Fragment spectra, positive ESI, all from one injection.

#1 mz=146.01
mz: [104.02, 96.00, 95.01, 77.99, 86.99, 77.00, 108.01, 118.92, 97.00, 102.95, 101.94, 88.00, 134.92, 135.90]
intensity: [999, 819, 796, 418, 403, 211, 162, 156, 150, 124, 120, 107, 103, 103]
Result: Reads as inorganic or metal-containing ion. This scan alone may not settle the call. RT = 229 s

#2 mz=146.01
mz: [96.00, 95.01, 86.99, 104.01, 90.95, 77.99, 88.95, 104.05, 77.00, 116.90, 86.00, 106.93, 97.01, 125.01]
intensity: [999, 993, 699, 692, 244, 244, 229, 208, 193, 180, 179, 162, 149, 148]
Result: Reads as inorganic or metal-containing ion. This scan alone may not settle the call. RT = 231 s

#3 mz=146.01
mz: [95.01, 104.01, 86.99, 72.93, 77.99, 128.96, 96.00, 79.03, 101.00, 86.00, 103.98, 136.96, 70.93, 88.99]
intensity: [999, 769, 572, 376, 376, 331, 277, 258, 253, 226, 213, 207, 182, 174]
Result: Reads as inorganic or metal-containing ion. This scan alone may not settle the call. RT = 243 s

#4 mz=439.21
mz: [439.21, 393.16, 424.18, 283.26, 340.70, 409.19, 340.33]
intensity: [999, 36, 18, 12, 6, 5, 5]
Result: Tentatively schisandrin A, COc1cc2c(c(OC)c1OC)-c1c(cc(OC)c(OC)c1OC)CC(C)C(C)C2 (C24H32O6, [M+Na]+). RT = 247 s.
Candidates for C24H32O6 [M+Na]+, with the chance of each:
- schisandrin A, COc1cc2c(c(OC)c1OC)-c1c(cc(OC)c(OC)c1OC)CC(C)C(C)C2 (0.55)
- CCCc1cc(OC)c2c(c1OC)-c1c(cc(OC)c(OC)c1OC)CCC2OC (0.04)
- something else (0.41)

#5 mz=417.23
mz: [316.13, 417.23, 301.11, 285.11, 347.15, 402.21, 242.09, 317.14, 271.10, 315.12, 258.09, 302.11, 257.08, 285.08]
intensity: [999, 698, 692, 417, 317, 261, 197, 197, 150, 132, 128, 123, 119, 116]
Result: [M+H]+ of C24H32O6, probably schisandrin A, COc1cc2c(c(OC)c1OC)-c1c(cc(OC)c(OC)c1OC)CC(C)C(C)C2. RT = 250 s.
Candidates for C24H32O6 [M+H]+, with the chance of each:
- schisandrin A, COc1cc2c(c(OC)c1OC)-c1c(cc(OC)c(OC)c1OC)CC(C)C(C)C2 (0.78)
- something else (0.22)

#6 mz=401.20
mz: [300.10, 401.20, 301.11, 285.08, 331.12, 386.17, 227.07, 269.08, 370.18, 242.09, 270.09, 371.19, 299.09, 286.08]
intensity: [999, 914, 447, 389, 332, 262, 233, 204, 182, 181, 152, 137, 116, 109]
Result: Tentatively Schisandrin B, COc1cc2c(c(OC)c1OC)-c1c(cc3c(c1OC)OCO3)CC(C)C(C)C2 or a related isomer (C23H28O6, [M+H]+). Class: Tannins. RT = 253 s.
Candidates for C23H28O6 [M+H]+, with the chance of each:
- Schisandrin B, COc1cc2c(c(OC)c1OC)-c1c(cc3c(c1OC)OCO3)CC(C)C(C)C2 (0.44)
- COc1cc2c(c(OC)c1OC)-c1c(cc(OC)c3c1OCO3)CC(C)C(C)C2 (0.04)
- COc1cc2c(c(OC)c1OC)-c1c(cc3c(c1OC)OCO3)C(C)C(C)(C)C2 (0.04)
- something else (0.48)

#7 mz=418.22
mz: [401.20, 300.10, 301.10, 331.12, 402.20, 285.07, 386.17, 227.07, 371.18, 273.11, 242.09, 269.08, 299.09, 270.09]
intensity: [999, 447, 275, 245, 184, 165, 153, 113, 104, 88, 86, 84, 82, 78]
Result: [M+NH4]+ of C23H28O6, probably Schisandrin B, COc1cc2c(c(OC)c1OC)-c1c(cc3c(c1OC)OCO3)CC(C)C(C)C2. RT = 253 s.
Candidates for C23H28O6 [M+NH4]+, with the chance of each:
- Schisandrin B, COc1cc2c(c(OC)c1OC)-c1c(cc3c(c1OC)OCO3)CC(C)C(C)C2 (0.70)
- COc1cc2c(c(OC)c1OC)-c1c(cc(OC)c3c1OCO3)CC(C)C(C)C2 (0.06)
- something else (0.24)

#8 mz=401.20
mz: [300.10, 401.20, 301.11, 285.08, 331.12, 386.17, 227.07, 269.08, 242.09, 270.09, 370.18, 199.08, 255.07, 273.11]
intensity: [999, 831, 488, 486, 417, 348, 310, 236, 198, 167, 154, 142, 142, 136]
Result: Tentatively Schisandrin B, COc1cc2c(c(OC)c1OC)-c1c(cc3c(c1OC)OCO3)CC(C)C(C)C2 or a related isomer (C23H28O6, [M+H]+). Class: Tannins. RT = 255 s.
Candidates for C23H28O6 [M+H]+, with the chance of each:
- Schisandrin B, COc1cc2c(c(OC)c1OC)-c1c(cc3c(c1OC)OCO3)CC(C)C(C)C2 (0.44)
- COc1cc2c(c(OC)c1OC)-c1c(cc(OC)c3c1OCO3)CC(C)C(C)C2 (0.04)
- COc1cc2c(c(OC)c1OC)-c1c(cc3c(c1OC)OCO3)C(C)C(C)(C)C2 (0.04)
- something else (0.48)

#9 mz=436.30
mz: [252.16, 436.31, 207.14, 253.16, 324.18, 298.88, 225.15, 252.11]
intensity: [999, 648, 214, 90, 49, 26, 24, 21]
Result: Best ion formula, uncertain: C23H43NNaO5+. RT = 292 s

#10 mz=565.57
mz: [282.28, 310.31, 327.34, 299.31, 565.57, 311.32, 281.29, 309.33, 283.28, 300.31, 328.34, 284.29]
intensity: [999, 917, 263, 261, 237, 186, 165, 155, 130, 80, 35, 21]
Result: Likely N-[2-(hexadecanoylamino)ethyl]octadecanamide, CCCCCCCCCCCCCCCCCC(=O)NCCNC(=O)CCCCCCCCCCCCCCC or a close isomer (C36H72N2O2, [M+H]+). Class: Fatty Acyls. RT = 339 s.
Candidates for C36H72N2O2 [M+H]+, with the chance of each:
- N-[2-(hexadecanoylamino)ethyl]octadecanamide, CCCCCCCCCCCCCCCCCC(=O)NCCNC(=O)CCCCCCCCCCCCCCC (0.73)
- something else (0.27)

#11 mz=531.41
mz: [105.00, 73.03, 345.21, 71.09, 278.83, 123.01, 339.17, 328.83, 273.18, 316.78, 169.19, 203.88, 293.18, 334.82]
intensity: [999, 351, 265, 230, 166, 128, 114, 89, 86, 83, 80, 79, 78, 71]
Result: Tentatively CCCCCCCCCCCCOC(=O)CCSCCC(=O)OCCCCCCC(O)CCCCC or a related isomer (C30H58O5S, [M+H]+). RT = 350 s.
Candidates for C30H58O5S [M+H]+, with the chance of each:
- Didodecyl 3,3'-sulphinylbispropionate, CCCCCCCCCCCCOC(=O)CC[S+]([O-])CCC(=O)OCCCCCCCCCCCC (0.30)
- CCCCCCCCCCCCOC(=O)CCSCCC(=O)OCCCCCCC(O)CCCCC (0.04)
- something else (0.66)

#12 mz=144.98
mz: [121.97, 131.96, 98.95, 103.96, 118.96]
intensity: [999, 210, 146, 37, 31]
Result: Reads as inorganic or metal-containing ion. RT = 369 s

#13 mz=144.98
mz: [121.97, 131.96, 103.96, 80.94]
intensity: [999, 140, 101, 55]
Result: Reads as inorganic or metal-containing ion. RT = 412 s

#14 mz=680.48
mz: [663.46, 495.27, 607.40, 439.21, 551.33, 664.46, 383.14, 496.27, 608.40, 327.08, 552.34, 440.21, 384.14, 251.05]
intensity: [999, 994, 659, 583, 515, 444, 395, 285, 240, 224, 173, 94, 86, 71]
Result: [M+NH4]+ of C42H63O4P, probably Tris(2,4-di-tert-butylphenyl)phosphate, CC(C)(C)c1ccc(OP(=O)(Oc2ccc(C(C)(C)C)cc2C(C)(C)C)Oc2ccc(C(C)(C)C)cc2C(C)(C)C)c(C(C)(C)C)c1. Class: Organic phosphoric acids and derivatives. RT = 412 s.
Candidates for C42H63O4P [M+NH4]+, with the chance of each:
- Tris(2,4-di-tert-butylphenyl)phosphate, CC(C)(C)c1ccc(OP(=O)(Oc2ccc(C(C)(C)C)cc2C(C)(C)C)Oc2ccc(C(C)(C)C)cc2C(C)(C)C)c(C(C)(C)C)c1 (0.85)
- something else (0.15)

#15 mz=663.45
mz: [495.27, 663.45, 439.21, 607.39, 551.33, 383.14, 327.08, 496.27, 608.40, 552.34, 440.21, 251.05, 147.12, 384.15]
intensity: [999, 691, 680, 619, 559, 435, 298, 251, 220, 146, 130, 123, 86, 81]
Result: [M+H]+ of C42H63O4P, probably Tris(2,4-di-tert-butylphenyl)phosphate, CC(C)(C)c1ccc(OP(=O)(Oc2ccc(C(C)(C)C)cc2C(C)(C)C)Oc2ccc(C(C)(C)C)cc2C(C)(C)C)c(C(C)(C)C)c1. Class: Organic phosphoric acids and derivatives. RT = 413 s.
Candidates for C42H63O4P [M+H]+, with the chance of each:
- Tris(2,4-di-tert-butylphenyl)phosphate, CC(C)(C)c1ccc(OP(=O)(Oc2ccc(C(C)(C)C)cc2C(C)(C)C)Oc2ccc(C(C)(C)C)cc2C(C)(C)C)c(C(C)(C)C)c1 (0.83)
- something else (0.17)

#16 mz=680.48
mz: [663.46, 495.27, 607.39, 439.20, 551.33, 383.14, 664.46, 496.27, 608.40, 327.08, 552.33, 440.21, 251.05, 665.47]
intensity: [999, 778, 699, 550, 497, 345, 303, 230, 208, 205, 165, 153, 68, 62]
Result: [M+NH4]+ of C42H63O4P, probably Tris(2,4-di-tert-butylphenyl)phosphate, CC(C)(C)c1ccc(OP(=O)(Oc2ccc(C(C)(C)C)cc2C(C)(C)C)Oc2ccc(C(C)(C)C)cc2C(C)(C)C)c(C(C)(C)C)c1. Class: Organic phosphoric acids and derivatives. RT = 413 s.
Candidates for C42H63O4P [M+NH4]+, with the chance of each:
- Tris(2,4-di-tert-butylphenyl)phosphate, CC(C)(C)c1ccc(OP(=O)(Oc2ccc(C(C)(C)C)cc2C(C)(C)C)Oc2ccc(C(C)(C)C)cc2C(C)(C)C)c(C(C)(C)C)c1 (0.85)
- something else (0.15)

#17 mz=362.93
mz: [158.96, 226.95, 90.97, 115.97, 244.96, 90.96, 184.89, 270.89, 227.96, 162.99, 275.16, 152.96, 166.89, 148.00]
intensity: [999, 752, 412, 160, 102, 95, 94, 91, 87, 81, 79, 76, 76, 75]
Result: Reads as inorganic or metal-containing ion. RT = 418 s

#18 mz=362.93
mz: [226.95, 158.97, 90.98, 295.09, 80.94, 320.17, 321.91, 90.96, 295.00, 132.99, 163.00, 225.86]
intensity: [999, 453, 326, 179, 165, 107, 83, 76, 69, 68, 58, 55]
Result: Reads as inorganic or metal-containing ion. RT = 422 s

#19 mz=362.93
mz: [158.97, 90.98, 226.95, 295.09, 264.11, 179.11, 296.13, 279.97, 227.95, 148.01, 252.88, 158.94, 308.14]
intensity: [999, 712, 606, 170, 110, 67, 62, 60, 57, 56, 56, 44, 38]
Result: Reads as inorganic or metal-containing ion. RT = 424 s

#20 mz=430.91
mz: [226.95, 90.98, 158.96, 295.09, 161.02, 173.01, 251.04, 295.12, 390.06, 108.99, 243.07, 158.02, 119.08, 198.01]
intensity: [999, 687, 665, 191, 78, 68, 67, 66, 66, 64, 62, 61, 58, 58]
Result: Reads as inorganic or metal-containing ion. RT = 429 s

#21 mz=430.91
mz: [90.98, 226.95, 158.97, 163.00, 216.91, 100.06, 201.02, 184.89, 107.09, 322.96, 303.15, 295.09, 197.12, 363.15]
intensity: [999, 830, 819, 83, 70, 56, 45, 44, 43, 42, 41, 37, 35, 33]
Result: Reads as inorganic or metal-containing ion. RT = 431 s

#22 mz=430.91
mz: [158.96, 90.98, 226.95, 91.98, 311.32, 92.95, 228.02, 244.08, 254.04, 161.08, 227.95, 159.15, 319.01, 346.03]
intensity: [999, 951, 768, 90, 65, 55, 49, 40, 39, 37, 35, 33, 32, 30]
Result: Reads as inorganic or metal-containing ion. RT = 433 s

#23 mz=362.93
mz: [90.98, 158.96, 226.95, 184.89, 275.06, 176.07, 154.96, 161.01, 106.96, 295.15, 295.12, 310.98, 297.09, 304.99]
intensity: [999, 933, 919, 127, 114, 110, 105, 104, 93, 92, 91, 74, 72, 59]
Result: Reads as inorganic or metal-containing ion. RT = 436 s

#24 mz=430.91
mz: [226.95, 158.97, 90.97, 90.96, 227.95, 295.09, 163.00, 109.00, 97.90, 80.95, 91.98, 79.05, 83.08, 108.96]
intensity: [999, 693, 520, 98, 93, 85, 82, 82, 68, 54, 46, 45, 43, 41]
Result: Reads as inorganic or metal-containing ion. RT = 436 s

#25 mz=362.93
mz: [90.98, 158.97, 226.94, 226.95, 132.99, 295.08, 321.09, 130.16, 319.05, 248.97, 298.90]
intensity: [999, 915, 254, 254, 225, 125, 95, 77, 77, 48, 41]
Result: Reads as inorganic or metal-containing ion. RT = 437 s

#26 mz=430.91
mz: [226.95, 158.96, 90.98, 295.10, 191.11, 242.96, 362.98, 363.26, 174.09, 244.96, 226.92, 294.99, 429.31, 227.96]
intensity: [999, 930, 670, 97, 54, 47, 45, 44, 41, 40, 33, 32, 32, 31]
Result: Reads as inorganic or metal-containing ion. RT = 447 s

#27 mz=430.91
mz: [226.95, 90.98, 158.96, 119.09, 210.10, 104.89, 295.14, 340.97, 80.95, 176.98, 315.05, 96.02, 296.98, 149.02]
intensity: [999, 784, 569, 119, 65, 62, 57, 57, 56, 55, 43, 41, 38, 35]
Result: Reads as inorganic or metal-containing ion. RT = 448 s

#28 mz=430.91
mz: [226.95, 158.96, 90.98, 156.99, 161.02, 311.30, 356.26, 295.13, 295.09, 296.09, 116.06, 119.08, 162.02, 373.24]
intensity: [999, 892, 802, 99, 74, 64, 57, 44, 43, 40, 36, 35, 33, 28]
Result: Reads as inorganic or metal-containing ion. RT = 449 s

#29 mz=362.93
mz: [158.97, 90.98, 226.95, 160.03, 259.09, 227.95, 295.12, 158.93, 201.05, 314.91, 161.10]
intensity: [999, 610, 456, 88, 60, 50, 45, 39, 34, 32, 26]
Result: Reads as inorganic or metal-containing ion. RT = 451 s

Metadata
MS platform: Maxis II HD Bruker q-TOF
Run type: standard
Data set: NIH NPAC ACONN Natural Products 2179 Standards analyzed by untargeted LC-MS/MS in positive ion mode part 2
